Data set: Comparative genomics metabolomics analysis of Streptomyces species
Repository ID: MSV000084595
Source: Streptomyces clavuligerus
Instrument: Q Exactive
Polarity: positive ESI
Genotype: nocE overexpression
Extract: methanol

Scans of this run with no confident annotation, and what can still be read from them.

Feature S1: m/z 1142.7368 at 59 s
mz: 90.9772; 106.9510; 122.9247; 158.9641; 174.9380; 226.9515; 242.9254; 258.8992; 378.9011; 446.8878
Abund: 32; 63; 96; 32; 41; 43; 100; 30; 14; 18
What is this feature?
Probably not a sample metabolite as such: salt cluster ion, C16H16O32Na15K2+.

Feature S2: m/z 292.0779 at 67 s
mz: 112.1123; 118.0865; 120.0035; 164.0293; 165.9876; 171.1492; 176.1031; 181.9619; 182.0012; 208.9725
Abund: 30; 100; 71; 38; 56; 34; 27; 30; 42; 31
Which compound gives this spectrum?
By mass alone: 118.0865 C5H12NO2+.

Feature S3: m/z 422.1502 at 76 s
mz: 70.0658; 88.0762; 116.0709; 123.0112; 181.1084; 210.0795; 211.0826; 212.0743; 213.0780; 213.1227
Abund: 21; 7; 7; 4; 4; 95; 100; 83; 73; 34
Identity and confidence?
By mass alone: 116.0709 C5H10NO2+, 88.0762 C4H10NO+.

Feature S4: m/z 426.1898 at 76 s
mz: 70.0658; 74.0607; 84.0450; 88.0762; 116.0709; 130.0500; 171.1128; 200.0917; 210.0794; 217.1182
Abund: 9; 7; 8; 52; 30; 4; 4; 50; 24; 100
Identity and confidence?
By mass alone: 116.0709 C5H10NO2+, 88.0762 C4H10NO+, 84.0450 C4H6NO+.

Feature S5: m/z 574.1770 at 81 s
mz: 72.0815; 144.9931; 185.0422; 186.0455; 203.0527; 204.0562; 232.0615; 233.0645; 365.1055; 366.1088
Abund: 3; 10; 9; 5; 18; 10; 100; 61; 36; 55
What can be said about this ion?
Ranked ion formulas (unconfirmed): C32H27F3N3O2S+, score 0.58. The first would be C32H26F3N3O2S as [M+H]+. Assuming C32H27F3N3O2S+: main product ions: 203.0527 C12H11OS+, 185.0422 C12H9S+, 144.9931 C3H4F3OS+.

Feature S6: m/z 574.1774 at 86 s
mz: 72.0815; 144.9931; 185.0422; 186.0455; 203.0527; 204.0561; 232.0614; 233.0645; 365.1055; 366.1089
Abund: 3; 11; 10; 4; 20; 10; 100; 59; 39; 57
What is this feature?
Ranked ion formulas (unconfirmed): C32H27F3N3O2S+, score 0.48.

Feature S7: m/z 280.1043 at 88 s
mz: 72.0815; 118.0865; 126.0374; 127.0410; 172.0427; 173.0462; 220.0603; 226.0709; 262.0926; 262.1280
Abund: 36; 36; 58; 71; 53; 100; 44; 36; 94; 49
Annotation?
By mass alone: 118.0865 C5H12NO2+.

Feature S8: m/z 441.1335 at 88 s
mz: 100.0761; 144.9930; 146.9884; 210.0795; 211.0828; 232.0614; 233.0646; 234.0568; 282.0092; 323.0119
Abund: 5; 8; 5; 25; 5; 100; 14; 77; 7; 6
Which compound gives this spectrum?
Tentative composition C14H30N2NaO8S2+. Likely class: Oxazinanes.
Assigned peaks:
m/z 100.0761 C5H10NO+
m/z 144.9930 C3H6NaO3S+
m/z 210.0795 C7H16NO4S+
